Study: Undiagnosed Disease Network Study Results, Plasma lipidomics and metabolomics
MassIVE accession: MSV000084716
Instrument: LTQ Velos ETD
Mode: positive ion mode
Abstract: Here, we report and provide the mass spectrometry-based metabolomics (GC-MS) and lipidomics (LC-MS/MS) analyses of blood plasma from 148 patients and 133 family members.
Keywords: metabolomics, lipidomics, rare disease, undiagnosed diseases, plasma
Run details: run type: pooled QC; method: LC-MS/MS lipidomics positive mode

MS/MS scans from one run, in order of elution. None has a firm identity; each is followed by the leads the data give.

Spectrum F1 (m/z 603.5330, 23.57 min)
93.069:12[C7H9+] 95.085:59[C7H11+] 97.101:25[C7H13+] 107.085:11[C8H11+] 109.101:42[C8H13+] 111.117:12[C8H15+] 121.101:31[C9H13+] 123.117:22[C9H15+] 133.101:4[C10H13+] 135.117:28[C10H15+] 137.132:10[C10H17+] 149.132:15[C11H17+] 151.148:8[C11H19+] 163.148:10[C12H19+] 165.164:4[C12H21+] 224.237:4 236.237:48 237.241:11 245.226:6[C18H29+] 247.242:11[C18H31+] 254.248:8 263.237:15[C18H31O+] 264.269:11 265.253:19[C18H33O+] 267.269:4[C18H35O+] 339.290:6[C21H39O3+] 341.305:4[C21H41O3+] 603.534:100[precursor]
Call: Likely formula C39H72O5 ([M+H-H2O]+, ion C39H71O4+). Class: Glycerolipids.

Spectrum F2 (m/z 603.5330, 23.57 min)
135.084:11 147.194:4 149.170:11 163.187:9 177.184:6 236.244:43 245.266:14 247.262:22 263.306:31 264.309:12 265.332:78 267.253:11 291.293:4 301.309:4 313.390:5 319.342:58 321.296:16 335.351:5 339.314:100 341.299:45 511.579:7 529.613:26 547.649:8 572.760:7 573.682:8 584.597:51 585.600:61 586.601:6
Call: Ion formula probably C39H71O4+. Some main peaks are unassigned, so the spectrum may be mixed.

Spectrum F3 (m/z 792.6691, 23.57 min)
184.073:3 252.269:11[C17H34N+] 262.252:1 264.268:100[C18H34N+] 266.284:1 282.279:11[C18H36NO+] 600.608:1 612.608:2 614.624:4[C42H80NO+] 630.618:2 667.618:3 668.623:1
Call: Probably HexCer 42:2;O2, C48H91NO8, as [M+H-H2O]+.

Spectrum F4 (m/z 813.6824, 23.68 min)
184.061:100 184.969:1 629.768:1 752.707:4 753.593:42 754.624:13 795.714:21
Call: Likely formula C47H93N2O6P ([M+H]+, ion C47H94N2O6P+). A better scan would help confirm this.

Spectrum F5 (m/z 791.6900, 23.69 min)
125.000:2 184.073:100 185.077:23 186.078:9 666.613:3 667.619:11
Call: A weak lead: SM 40:0;O2, C45H93N2O6P, [M+H]+. What was isolated is the M+2 isotope of that ion.

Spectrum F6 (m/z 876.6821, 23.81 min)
184.102:100 311.338:28 526.357:19 566.543:1 590.514:5[C37H68NO4+] 693.748:1 795.858:1 816.718:6 817.736:4
Call: Ion formula probably C52H95NO7P+. A better scan would help confirm this.

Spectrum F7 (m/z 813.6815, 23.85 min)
184.111:100[C6H19NO3P+] 651.762:3 753.711:10 754.672:3 783.536:2 784.303:2 795.706:22
Call: [M+H]+ of SM 42:2;O2, C47H93N2O6P. A better scan would help confirm this.

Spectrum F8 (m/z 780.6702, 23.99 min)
250.212:4 264.215:62 282.271:1 354.405:3 444.347:2 588.600:4 600.570:100[C40H74NO2+] 602.598:16 618.596:30[C44H76N+] 721.456:1 737.519:4
Call: Likely formula C47H91NO8 ([M+H-H2O]+, ion C47H90NO7+). Class: Sphingolipids. A better scan would help confirm this.

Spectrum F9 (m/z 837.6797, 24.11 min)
146.982:10[C2H5NaO4P+] 614.623:2 632.634:3 654.616:100 778.608:47[C44H86NNaO6P+ (C3H9N lost)] 837.679:7[precursor]
Call: Probably SM 42:1;O2, C47H95N2O6P, as [M+Na]+.

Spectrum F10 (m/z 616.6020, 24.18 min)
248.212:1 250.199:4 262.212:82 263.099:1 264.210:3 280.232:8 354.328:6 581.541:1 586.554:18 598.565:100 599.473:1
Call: Composition C41H78NO2+; not identified further. A better scan would help confirm this.

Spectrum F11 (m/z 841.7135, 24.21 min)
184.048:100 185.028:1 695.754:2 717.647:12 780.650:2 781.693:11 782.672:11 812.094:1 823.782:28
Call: Ion formula probably C49H98N2O6P+. A better scan would help confirm this.

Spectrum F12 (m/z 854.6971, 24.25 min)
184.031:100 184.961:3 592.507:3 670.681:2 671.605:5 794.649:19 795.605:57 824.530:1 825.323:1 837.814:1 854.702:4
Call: Ion formula probably C50H97NO7P+. A better scan would help confirm this.

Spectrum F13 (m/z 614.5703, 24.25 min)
124.086:5 174.994:6 184.235:6 225.070:7 240.731:7 247.193:6 247.725:7 264.269:100[C18H34N+] 313.272:12[C19H37O3+] 366.153:6 368.390:16[C24H50NO+] 376.420:6 392.389:50 446.835:6 466.341:7 582.698:7
Call: Ion formula probably C37H76NO5+. A better scan would help confirm this.

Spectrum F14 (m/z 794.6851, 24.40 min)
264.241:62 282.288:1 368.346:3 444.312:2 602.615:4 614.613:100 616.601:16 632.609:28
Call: Ion formula probably C48H92NO7+. A better scan would help confirm this.

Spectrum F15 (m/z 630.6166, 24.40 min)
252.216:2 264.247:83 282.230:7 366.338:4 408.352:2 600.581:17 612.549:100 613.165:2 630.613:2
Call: Ion formula probably C42H80NO2+. A better scan would help confirm this. Some main peaks are unassigned, so the spectrum may be mixed.

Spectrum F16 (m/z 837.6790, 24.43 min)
146.982:10[C2H5NaO4P+] 614.624:2 632.635:3 654.616:100 778.608:42[C44H86NNaO6P+ (C3H9N lost)] 837.685:7[precursor]
Call: Probably SM 42:1;O2, C47H95N2O6P, as [M+Na]+.

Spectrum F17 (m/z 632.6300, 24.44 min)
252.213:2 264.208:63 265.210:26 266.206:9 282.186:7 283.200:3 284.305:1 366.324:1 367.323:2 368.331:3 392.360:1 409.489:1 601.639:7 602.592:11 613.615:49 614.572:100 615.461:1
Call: Composition C42H82NO2+; not identified further. A better scan would help confirm this. Some main peaks are unassigned, so the spectrum may be mixed.

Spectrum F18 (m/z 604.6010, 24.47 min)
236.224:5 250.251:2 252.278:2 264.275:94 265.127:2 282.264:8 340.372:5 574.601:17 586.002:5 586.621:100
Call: Composition C40H78NO2+; not identified further. A better scan would help confirm this. Some main peaks are unassigned, so the spectrum may be mixed.

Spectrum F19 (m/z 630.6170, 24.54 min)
252.264:1 262.199:32 264.216:48 280.207:3 282.225:4 366.312:2 368.358:2 408.380:2 600.578:16 612.606:100[C42H78NO+ (H2O lost)] 630.619:2[precursor]
Call: Likely formula C42H81NO3 ([M+H-H2O]+, ion C42H80NO2+). A better scan would help confirm this.
